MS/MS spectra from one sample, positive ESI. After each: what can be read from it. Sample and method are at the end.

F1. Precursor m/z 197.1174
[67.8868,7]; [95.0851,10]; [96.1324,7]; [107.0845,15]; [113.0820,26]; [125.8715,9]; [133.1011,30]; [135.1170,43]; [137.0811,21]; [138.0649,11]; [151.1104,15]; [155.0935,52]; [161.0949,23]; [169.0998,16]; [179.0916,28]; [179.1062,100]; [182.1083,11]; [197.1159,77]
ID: [M+H]+ of C11H16O3, probably Loliolide, CC1(C)CC(O)CC2(C)OC(=O)C=C12. Eluted at 25.8 min.
Structure candidates for C11H16O3 [M+H]+, most likely first: Loliolide, CC1(C)CC(O)CC2(C)OC(=O)C=C12 (0.77) | not listed (0.23)
Peak assignments: 197.1159 precursor | 179.1062 C11H15O2+ (loss of H2O) | 161.0949 C11H13O+ (loss of 2 H2O) | 135.1170 C10H15+ (loss of CH2O3) | 133.1011 C10H13+ (loss of CH2O2 + H2O) | 107.0845 C8H11+ (loss of C3H6O3) | 95.0851 C7H11+

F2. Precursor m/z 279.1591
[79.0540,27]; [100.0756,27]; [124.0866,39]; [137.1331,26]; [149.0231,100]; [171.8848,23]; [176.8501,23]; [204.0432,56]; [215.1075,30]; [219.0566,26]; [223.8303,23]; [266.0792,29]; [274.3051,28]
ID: Likely formula C16H22O4 ([M+H]+, ion C16H23O4+). Eluted at 25.8 min.

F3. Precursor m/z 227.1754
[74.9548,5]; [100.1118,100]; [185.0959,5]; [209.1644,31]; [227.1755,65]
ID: Likely formula C12H22N2O2 ([M+H]+, ion C12H23N2O2+). Eluted at 25.8 min.
Peak assignments: 227.1755 precursor | 209.1644 C12H21N2O+ (loss of H2O) | 100.1118 C6H14N+

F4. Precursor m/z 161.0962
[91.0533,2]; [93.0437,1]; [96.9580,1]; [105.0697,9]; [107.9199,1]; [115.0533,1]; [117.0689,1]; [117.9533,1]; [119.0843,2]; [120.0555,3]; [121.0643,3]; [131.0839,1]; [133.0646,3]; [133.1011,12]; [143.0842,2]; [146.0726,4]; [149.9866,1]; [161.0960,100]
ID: Composition C11H13O+; not identified further. A better scan would help confirm this. Eluted at 25.9 min.
Structure candidates, most likely first: 2,8-dimethyl-3,4-dihydro-2H-chromen-4-ol, Cc1cccc2c1OC(C)CC2O as [M+H-H2O]+ (0.04) | 2,6-dimethyl-2H-chromene, Cc1ccc2c(c1)C=CC(C)O2 as [M+H]+ (0.03) | 2,7-dimethyl-2H-chromene, Cc1ccc2c(c1)OC(C)C=C2 as [M+H]+ (0.03) | Cc1ccc2c(c1)C(O)C(C)CO2 as [M+H-H2O]+ (in silico) (0.03) | not listed (0.87)
Peak assignments: 161.0960 precursor | 146.0726 C10H10O+• | 133.1011 C10H13+ (loss of CO) | 133.0646 C9H9O+ (loss of C2H4) | 121.0643 C8H9O+ (loss of C3H4) | 117.0689 C9H9+ (loss of C2H4O) | 115.0533 C9H7+ (loss of C2H6O) | 105.0697 C8H9+ (loss of C3H4O) | 91.0533 C7H7+ (loss of C4H6O)

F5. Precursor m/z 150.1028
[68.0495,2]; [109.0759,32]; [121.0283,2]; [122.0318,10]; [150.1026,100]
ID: Composition C8H12N3+; not identified further. A better scan would help confirm this. Eluted at 25.9 min.
Peak assignments: 150.1026 precursor | 109.0759 C6H9N2+ (loss of C2H3N) | 68.0495 C4H6N+ (loss of C4H6N2)

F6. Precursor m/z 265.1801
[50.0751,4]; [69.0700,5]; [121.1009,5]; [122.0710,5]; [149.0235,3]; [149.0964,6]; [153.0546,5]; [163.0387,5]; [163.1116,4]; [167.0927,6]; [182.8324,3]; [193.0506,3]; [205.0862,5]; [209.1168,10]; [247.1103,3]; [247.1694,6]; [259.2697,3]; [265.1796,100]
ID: Tentative composition C16H25O3+. Eluted at 25.9 min.

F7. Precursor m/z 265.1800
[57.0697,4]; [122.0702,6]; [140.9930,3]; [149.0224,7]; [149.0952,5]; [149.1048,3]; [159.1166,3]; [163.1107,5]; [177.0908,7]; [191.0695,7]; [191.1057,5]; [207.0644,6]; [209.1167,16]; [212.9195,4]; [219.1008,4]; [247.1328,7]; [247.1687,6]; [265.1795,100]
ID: Tentative composition C16H25O3+. Eluted at 25.9 min.

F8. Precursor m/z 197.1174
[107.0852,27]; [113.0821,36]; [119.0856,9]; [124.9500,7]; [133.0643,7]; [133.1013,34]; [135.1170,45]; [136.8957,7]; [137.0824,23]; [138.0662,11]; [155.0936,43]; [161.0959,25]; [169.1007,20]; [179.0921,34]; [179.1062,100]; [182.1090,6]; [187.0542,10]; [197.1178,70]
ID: [M+H]+ of C11H16O3, probably Loliolide, CC1(C)CC(O)CC2(C)OC(=O)C=C12. Eluted at 25.9 min.
Structure candidates for C11H16O3 [M+H]+, most likely first: Loliolide, CC1(C)CC(O)CC2(C)OC(=O)C=C12 (0.78) | not listed (0.22)
Peak assignments: 197.1178 precursor | 179.1062 C11H15O2+ (loss of H2O) | 161.0959 C11H13O+ (loss of 2 H2O) | 135.1170 C10H15+ (loss of CH2O3) | 133.1013 C10H13+ (loss of CH2O2 + H2O) | 133.0643 C9H9O+ (loss of C2H8O2) | 119.0856 C9H11+ (loss of C2H6O3) | 107.0852 C8H11+ (loss of C3H6O3)

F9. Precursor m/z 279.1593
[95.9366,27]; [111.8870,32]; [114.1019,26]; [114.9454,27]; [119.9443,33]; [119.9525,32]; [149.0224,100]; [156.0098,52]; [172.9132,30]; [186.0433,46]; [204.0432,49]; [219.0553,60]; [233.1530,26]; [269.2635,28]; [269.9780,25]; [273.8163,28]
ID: Tentative composition C16H23O4+. Eluted at 26.0 min.

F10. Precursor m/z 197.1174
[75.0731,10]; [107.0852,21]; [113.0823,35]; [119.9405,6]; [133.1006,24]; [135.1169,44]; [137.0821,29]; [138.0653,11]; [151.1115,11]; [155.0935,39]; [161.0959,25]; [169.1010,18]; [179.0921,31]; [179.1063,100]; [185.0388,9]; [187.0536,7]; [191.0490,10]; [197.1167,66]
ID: [M+H]+ of C11H16O3, probably Loliolide, CC1(C)CC(O)CC2(C)OC(=O)C=C12. Eluted at 26.0 min.
Structure candidates for C11H16O3 [M+H]+, most likely first: Loliolide, CC1(C)CC(O)CC2(C)OC(=O)C=C12 (0.78) | not listed (0.22)
Peak assignments: 197.1167 precursor | 179.1063 C11H15O2+ (loss of H2O) | 161.0959 C11H13O+ (loss of 2 H2O) | 151.1115 C10H15O+ (loss of CH2O2) | 135.1169 C10H15+ (loss of CH2O3) | 133.1006 C10H13+ (loss of CH2O2 + H2O) | 107.0852 C8H11+ (loss of C3H6O3)

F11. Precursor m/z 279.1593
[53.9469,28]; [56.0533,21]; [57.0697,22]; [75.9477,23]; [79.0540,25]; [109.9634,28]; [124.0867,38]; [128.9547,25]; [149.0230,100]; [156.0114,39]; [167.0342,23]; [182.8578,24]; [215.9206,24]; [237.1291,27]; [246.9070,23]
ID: Likely formula C16H22O4 ([M+H]+, ion C16H23O4+). Eluted at 26.0 min.

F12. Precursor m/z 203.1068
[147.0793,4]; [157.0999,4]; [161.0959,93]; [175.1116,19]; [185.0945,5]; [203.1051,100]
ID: Composition C13H15O2+; not identified further. A better scan would help confirm this. Eluted at 26.0 min.
Peak assignments: 203.1051 precursor | 175.1116 C12H15O+ (loss of CO) | 161.0959 C11H13O+ (loss of C2H2O) | 147.0793 C10H11O+ (loss of C3H4O)

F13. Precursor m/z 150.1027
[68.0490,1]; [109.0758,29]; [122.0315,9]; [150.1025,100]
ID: Composition C8H12N3+; not identified further. A better scan would help confirm this. Eluted at 26.1 min.
Peak assignments: 150.1025 precursor | 109.0758 C6H9N2+ (loss of C2H3N) | 68.0490 C4H6N+ (loss of C4H6N2)

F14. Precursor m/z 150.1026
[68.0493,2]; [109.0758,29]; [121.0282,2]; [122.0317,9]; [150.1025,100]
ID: Composition C8H12N3+; not identified further. A better scan would help confirm this. Eluted at 26.1 min.
Peak assignments: 150.1025 precursor | 109.0758 C6H9N2+ (loss of C2H3N) | 68.0493 C4H6N+ (loss of C4H6N2)

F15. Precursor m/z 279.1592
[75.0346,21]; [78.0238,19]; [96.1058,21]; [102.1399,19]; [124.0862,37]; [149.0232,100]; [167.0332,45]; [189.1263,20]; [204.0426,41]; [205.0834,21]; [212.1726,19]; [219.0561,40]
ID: Likely formula C16H22O4 ([M+H]+, ion C16H23O4+). Eluted at 26.1 min.

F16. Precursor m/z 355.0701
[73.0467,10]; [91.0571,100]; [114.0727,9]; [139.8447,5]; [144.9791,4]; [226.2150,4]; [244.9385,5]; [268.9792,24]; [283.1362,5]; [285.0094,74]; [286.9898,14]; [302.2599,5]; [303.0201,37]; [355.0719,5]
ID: Reads as siloxane background ion. Eluted at 26.1 min.

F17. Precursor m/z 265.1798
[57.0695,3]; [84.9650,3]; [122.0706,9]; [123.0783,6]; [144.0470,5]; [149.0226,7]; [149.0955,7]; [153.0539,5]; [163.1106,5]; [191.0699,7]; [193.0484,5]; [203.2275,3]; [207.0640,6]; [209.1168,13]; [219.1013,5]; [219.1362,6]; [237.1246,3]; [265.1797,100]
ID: Tentative composition C16H25O3+. Eluted at 26.2 min.

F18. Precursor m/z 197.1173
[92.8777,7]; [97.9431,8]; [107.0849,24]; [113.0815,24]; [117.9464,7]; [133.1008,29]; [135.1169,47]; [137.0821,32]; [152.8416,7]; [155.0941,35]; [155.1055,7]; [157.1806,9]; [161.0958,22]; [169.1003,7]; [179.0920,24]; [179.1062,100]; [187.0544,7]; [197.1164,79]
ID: [M+H]+ of C11H16O3, probably Loliolide, CC1(C)CC(O)CC2(C)OC(=O)C=C12. Eluted at 26.3 min.
Structure candidates for C11H16O3 [M+H]+, most likely first: Loliolide, CC1(C)CC(O)CC2(C)OC(=O)C=C12 (0.77) | not listed (0.23)
Peak assignments: 197.1164 precursor | 179.1062 C11H15O2+ (loss of H2O) | 161.0958 C11H13O+ (loss of 2 H2O) | 155.1055 C9H15O2+ (loss of C2H2O) | 135.1169 C10H15+ (loss of CH2O3) | 133.1008 C10H13+ (loss of CH2O2 + H2O) | 107.0849 C8H11+ (loss of C3H6O3)

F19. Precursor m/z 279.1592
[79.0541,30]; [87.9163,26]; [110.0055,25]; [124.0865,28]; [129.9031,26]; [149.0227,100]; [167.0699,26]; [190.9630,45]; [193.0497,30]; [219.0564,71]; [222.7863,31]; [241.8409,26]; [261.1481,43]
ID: Likely formula C16H22O4 ([M+H]+, ion C16H23O4+). Eluted at 26.3 min.

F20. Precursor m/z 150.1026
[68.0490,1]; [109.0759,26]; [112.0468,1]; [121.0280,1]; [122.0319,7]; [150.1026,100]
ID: Composition C8H12N3+; not identified further. A better scan would help confirm this. Eluted at 26.3 min.
Peak assignments: 150.1026 precursor | 109.0759 C6H9N2+ (loss of C2H3N) | 68.0490 C4H6N+ (loss of C4H6N2)

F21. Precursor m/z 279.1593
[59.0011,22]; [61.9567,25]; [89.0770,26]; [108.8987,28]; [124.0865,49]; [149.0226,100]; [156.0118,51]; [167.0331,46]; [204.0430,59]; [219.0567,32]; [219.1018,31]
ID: Likely Dibutyl phthalate, CCCCOC(=O)c1ccccc1C(=O)OCCCC or a close isomer (C16H22O4, [M+H]+). Eluted at 26.3 min.

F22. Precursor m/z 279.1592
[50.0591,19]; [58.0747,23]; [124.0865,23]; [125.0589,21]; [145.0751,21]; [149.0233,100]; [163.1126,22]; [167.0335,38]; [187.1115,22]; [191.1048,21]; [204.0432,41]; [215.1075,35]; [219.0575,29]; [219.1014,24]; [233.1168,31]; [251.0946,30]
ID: Likely formula C16H22O4 ([M+H]+, ion C16H23O4+). Eluted at 26.4 min.

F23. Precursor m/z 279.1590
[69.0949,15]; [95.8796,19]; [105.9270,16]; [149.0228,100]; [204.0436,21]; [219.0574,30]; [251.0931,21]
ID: Likely formula C16H22O4 ([M+H]+, ion C16H23O4+). Eluted at 26.4 min.

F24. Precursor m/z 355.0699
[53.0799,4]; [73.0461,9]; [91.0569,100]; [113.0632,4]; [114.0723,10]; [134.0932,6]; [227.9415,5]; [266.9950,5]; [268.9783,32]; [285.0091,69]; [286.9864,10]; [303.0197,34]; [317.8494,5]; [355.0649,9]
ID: Reads as siloxane background ion. Eluted at 26.5 min.

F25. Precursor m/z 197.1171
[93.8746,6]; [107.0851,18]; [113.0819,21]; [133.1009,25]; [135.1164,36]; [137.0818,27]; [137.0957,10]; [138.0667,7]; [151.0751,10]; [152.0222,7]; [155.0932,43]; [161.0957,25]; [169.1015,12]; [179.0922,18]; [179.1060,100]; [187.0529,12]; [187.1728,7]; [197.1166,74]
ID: [M+H]+ of C11H16O3, probably Loliolide, CC1(C)CC(O)CC2(C)OC(=O)C=C12. Eluted at 26.5 min.
Structure candidates for C11H16O3 [M+H]+, most likely first: Loliolide, CC1(C)CC(O)CC2(C)OC(=O)C=C12 (0.78) | not listed (0.22)
Peak assignments: 197.1166 precursor | 179.1060 C11H15O2+ (loss of H2O) | 161.0957 C11H13O+ (loss of 2 H2O) | 151.0751 C9H11O2+ (loss of C2H6O) | 137.0957 C9H13O+ (loss of C2H4O2) | 135.1164 C10H15+ (loss of CH2O3) | 133.1009 C10H13+ (loss of CH2O2 + H2O) | 107.0851 C8H11+ (loss of C3H6O3)

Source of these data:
Source given for the study: environmental samples
Mass spectrometer: Q Exactive
Study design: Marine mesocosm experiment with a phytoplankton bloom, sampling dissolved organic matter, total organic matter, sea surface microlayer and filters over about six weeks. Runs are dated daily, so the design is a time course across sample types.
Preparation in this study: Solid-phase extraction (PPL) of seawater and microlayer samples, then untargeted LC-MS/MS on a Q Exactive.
Run details: extract: solid-phase extraction (PPL); setting: seaspray mesocosm; material: dissolved organic matter
Dataset: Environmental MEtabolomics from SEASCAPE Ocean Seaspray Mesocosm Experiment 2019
